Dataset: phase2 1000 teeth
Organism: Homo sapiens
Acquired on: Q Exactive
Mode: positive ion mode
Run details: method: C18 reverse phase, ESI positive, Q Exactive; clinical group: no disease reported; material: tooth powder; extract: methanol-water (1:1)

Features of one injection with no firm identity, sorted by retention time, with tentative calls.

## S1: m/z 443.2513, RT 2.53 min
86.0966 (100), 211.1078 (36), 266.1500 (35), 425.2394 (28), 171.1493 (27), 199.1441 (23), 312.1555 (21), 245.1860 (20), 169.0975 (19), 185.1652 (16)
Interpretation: Fragments with one fitting formula: 86.0966 C5H12N+. Tentative formulas, best first: C23H36N2NaO5+ (score 0.25, explains 100%); C20H35N4O7+ (score 0.11, explains 100%). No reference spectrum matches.

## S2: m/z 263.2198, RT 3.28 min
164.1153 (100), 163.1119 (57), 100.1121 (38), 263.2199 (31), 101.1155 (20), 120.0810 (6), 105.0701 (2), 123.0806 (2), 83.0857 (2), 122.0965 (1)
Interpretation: The ion is C17H28NO+. The selected precursor is its M+1 isotope peak.

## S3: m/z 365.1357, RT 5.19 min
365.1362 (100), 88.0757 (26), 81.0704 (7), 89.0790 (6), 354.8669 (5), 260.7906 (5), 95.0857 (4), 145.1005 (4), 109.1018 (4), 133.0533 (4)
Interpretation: Ion formula probably C20H22NaO5+. A better scan would help confirm this.

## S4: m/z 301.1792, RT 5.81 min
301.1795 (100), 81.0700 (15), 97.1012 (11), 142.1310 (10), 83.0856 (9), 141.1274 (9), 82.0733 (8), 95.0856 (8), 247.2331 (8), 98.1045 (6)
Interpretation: Ion formula probably C19H25O3+.
